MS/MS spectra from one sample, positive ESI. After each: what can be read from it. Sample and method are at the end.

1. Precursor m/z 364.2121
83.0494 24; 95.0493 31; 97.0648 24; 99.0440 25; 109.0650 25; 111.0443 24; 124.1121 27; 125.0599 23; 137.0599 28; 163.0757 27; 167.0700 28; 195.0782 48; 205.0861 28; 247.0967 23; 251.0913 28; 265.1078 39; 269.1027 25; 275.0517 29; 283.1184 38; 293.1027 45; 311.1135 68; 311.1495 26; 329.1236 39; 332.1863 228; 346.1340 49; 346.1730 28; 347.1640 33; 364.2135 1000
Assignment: Mass differences fit CH4O to 332.1863. Fragments: 332.1863 C19H26NO4+, 265.1078 C14H17O5+, 251.0913 C13H15O5+, 205.0861 C12H13O3+, 167.0700 C9H11O3+, 95.0493 C6H7O+. Ion C20H30NO5+, likely [M+H]+ of C20H29NO5; structure open. Confidence 0.75. Retention time: 202 s.

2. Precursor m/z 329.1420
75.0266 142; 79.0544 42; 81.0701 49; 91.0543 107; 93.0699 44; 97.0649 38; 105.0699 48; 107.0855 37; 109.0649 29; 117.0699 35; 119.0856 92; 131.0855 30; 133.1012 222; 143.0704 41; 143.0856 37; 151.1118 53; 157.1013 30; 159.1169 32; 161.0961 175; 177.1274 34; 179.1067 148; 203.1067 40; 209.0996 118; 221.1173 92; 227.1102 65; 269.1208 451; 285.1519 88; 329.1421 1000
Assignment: Mass differences fit CO2 to 285.1519, C2H4O2 to 269.1208. Tentative formulas, best first: C16H25O5S+ (100% of fragment height). If C16H25O5S+: main product ions: 269.1208 C14H21O3S+, 209.0996 C12H17OS+, 179.1067 C11H15O2+, 161.0961 C11H13O+, 91.0543 C7H7+, 75.0266 C3H7S+. Retention time: 204 s.

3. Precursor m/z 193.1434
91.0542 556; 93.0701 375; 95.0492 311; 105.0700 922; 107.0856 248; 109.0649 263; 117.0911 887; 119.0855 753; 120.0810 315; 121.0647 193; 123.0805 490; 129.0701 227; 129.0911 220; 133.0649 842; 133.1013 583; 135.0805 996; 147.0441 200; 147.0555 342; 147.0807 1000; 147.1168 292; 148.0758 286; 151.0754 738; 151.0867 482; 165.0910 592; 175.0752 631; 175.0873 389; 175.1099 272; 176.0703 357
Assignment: Fragments with one fitting formula: 120.0810 C8H10N+, 117.0911 C6H13O2+. Possible markers: 120.0810 (phenylalanine immonium). Retention time: 206 s.

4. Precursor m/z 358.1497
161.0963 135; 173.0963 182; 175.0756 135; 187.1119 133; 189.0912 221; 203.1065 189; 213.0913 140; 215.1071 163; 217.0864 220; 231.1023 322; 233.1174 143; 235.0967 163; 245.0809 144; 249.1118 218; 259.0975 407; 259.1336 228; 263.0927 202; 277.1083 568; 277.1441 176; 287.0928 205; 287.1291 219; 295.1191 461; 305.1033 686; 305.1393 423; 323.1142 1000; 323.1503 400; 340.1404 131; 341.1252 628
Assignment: Mass differences fit H2O to 340.1404. Fragments: 259.0975 C15H15O4+, 231.1023 C14H15O3+. Ion C16H24NO8+, likely [M+NH4]+ of C16H20O8; structure open. Retention time: 206 s.

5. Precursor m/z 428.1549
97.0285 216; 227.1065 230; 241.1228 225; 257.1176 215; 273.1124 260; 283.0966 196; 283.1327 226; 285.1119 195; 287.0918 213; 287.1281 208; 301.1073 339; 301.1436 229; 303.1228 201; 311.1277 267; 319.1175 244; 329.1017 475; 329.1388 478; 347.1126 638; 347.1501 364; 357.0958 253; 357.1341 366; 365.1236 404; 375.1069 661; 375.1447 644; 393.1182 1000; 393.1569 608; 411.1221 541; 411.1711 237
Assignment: Mass differences fit H2O + NH3 to 393.1182. Fragments: 393.1182 C19H21O9+, 375.1069 C19H19O8+, 347.1126 C18H19O7+, 329.1017 C18H17O6+. Ion C19H26NO10+, likely [M+NH4]+ of C19H22O10; structure open. Confidence 0.89. Retention time: 209 s.

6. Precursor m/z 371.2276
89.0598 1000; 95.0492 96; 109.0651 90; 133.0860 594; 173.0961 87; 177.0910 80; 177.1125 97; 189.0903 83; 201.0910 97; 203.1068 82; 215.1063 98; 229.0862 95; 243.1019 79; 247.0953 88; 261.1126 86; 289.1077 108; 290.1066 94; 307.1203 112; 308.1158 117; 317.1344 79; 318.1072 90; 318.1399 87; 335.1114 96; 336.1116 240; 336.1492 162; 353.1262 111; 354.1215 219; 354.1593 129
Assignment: [M+H]+ of C16H34O9; best candidate, uncertain: Octaethylene glycol, OCCOCCOCCOCCOCCOCCOCCOCCO. Confidence 0.63. Retention time: 210 s.
Structure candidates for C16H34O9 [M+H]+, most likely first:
  Octaethylene glycol, OCCOCCOCCOCCOCCOCCOCCOCCO: 63%
  other: 37%

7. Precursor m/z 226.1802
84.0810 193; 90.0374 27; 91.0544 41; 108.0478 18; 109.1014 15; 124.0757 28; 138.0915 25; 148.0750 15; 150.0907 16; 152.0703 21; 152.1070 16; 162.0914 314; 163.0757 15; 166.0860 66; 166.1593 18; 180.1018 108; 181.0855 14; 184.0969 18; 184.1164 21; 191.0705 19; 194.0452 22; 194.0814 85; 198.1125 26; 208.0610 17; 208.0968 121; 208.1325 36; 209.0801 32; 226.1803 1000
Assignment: Ion formula probably C13H24NO2+. This ion alone may not settle the call. Retention time: 211 s.

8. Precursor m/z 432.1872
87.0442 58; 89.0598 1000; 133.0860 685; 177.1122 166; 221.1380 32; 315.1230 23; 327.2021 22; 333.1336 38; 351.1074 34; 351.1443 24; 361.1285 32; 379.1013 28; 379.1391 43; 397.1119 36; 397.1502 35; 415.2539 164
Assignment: Main product ions: 177.1122 C8H17O4+, 89.0598 C4H9O2+, 87.0442 C4H7O2+. Ion formula probably C19H30NO10+. Confidence 0.81. Retention time: 217 s.

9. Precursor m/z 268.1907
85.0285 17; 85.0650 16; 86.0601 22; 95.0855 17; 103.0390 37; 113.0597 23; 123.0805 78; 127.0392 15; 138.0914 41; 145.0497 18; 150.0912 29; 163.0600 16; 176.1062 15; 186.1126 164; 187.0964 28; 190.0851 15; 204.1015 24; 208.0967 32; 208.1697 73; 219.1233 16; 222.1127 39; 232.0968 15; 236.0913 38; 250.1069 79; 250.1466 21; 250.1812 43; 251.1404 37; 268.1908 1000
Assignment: Mass differences fit H2O to 250.1812, C2H4O2 to 208.1697. Fragments: 208.1697 C13H22NO+, 186.1126 C9H16NO3+, 123.0805 C8H11O+. Ion formula probably C15H26NO3+. Confidence 0.82. Retention time: 219 s.

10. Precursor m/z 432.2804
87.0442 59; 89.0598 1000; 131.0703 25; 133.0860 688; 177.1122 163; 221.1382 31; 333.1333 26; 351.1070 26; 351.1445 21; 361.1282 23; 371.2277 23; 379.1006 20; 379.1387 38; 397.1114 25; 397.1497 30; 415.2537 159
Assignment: Mass differences fit NH3 to 415.2537. Assigned ions: 415.2537 C18H39O10+, 177.1122 C8H17O4+, 89.0598 C4H9O2+. Likely Nonaethylene glycol, OCCOCCOCCOCCOCCOCCOCCOCCOCCO (C18H38O10, [M+NH4]+). Confidence 0.87. Retention time: 220 s.
Structure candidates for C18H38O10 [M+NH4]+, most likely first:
  Nonaethylene glycol, OCCOCCOCCOCCOCCOCCOCCOCCOCCO: 87%
  other: 13%

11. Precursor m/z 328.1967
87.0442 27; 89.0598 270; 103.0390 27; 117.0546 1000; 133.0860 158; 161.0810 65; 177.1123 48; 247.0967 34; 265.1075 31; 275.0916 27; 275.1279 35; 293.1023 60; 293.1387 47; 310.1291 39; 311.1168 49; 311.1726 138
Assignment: Peaks explained: 161.0810 C7H13O4+, 117.0546 C5H9O3+, 89.0598 C4H9O2+. [M+NH4]+ of C13H26O8; a weak lead is COC(=O)COCCOCCOCCOCCOCCO or something close to it. Confidence 0.52. Retention time: 221 s.
Structure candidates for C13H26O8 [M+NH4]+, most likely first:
  COC(=O)COCCOCCOCCOCCOCCO: 24%
  other: 76%

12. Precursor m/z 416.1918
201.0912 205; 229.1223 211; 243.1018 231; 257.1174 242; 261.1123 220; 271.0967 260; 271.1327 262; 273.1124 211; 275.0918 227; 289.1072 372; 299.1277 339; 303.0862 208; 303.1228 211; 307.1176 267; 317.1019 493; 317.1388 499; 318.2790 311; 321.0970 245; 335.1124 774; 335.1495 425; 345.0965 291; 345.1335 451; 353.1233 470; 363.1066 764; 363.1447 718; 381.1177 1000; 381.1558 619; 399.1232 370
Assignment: Mass differences fit H2O + NH3 to 381.1558. Main product ions: 363.1447 C19H23O7+, 335.1124 C17H19O7+. Ion C19H30NO9+, likely [M+NH4]+ of C19H26O9; structure open. Confidence 0.96. Retention time: 222 s.

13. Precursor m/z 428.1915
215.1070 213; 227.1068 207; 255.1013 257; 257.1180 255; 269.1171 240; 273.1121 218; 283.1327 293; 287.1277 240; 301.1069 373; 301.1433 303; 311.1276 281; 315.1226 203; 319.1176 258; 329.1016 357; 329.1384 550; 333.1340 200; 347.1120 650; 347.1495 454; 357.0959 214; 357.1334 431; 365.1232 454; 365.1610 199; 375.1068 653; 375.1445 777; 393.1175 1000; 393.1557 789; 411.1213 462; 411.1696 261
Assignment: Mass differences fit H2O + NH3 to 393.1557. Ion C20H30NO9+, likely [M+NH4]+ of C20H26O9; structure open. Confidence 0.97. Retention time: 222 s.

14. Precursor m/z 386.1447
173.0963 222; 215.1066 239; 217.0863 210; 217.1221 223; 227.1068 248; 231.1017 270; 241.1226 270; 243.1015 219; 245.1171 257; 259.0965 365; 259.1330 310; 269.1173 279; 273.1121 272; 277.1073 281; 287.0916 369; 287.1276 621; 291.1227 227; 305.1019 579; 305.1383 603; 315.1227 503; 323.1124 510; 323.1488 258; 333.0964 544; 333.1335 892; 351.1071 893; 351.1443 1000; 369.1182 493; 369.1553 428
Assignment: Mass differences fit NH3 to 369.1182, H2O + NH3 to 351.1071. Assigned ions: 351.1071 C17H19O8+, 333.0964 C17H17O7+, 323.1124 C16H19O7+, 305.1019 C16H17O6+. Ion C17H24NO9+, likely [M+NH4]+ of C17H20O9; structure open. Confidence 0.95. Retention time: 223 s.

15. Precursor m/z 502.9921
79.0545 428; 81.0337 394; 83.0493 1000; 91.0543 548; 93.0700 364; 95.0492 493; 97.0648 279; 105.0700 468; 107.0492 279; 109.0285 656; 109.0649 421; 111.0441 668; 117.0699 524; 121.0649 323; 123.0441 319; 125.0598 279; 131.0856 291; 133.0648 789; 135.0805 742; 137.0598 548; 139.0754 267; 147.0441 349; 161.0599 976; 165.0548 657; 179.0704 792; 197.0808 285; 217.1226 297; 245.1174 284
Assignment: Fragments with one fitting formula: 137.0598 C8H9O2+, 111.0441 C6H7O2+, 109.0285 C6H5O2+, 91.0543 C7H7+, 83.0493 C5H7O+. Possible markers: 91.0543 (benzyl or tropylium). Tentative formulas, best first: C15H12NaO18+ (100% of fragment height). Retention time: 225 s.

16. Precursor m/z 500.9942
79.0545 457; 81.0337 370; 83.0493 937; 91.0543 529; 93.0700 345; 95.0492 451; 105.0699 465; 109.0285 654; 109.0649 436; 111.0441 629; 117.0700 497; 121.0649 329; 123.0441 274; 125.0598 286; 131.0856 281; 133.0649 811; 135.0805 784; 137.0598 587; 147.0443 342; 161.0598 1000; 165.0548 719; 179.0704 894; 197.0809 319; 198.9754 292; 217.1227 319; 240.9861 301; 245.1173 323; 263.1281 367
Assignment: Fragments with one fitting formula: 137.0598 C8H9O2+, 111.0441 C6H7O2+, 109.0285 C6H5O2+, 91.0543 C7H7+, 83.0493 C5H7O+. Possible markers: 91.0543 (benzyl or tropylium). Retention time: 227 s.

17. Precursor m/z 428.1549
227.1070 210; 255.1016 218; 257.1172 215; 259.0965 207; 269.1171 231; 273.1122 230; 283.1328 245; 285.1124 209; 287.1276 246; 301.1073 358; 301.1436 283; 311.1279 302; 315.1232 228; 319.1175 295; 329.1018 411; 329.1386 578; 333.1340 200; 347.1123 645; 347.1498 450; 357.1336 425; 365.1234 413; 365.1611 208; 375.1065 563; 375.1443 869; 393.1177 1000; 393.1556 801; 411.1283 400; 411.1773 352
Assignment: Mass differences fit NH3 to 411.1283, H2O + NH3 to 393.1177. Fragments: 393.1177 C19H21O9+, 365.1234 C18H21O8+, 347.1123 C18H19O7+. Ion C19H26NO10+, likely [M+NH4]+ of C19H22O10; structure open. Confidence 0.90. Retention time: 229 s.

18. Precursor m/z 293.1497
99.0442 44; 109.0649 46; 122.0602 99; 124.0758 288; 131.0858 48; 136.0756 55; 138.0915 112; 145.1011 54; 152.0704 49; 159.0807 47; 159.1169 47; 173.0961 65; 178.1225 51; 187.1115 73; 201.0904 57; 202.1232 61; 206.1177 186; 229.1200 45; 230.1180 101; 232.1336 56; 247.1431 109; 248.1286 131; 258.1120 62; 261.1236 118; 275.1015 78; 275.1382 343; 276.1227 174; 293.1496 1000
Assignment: Mass differences fit NH3 to 276.1227, H2O to 275.1382, CH4O to 261.1236, CH3NO to 248.1286. Peaks explained: 206.1177 C12H16NO2+, 124.0758 C7H10NO+. Ion C15H21N2O4+, likely [M+H]+ of C15H20N2O4; structure open. Confidence 0.85. Retention time: 231 s.

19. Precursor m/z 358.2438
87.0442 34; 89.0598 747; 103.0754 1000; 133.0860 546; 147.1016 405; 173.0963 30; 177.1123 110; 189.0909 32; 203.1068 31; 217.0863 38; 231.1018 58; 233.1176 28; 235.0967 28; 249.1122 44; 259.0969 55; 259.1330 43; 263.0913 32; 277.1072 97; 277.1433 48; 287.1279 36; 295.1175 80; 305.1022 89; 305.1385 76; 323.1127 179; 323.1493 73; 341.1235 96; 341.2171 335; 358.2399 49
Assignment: Mass differences fit NH3 to 341.2171. Fragments: 103.0754 C5H11O2+, 89.0598 C4H9O2+. [M+NH4]+ of C15H32O8; a weak lead is COCCOCCOCCOCCOCCOCCOCCO or something close to it. Class: Organooxygen compounds. Confidence 0.51. Retention time: 232 s.
Structure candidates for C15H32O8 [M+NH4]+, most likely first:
  COCCOCCOCCOCCOCCOCCOCCO: 40%
  other: 60%

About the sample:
Source given for the study: Ocean Environmental Samples
MS platform: Q Exactive
Method: Q Exactive LC-MS
Dataset: 220420 PlumesBlooms EnvMetabOrbi
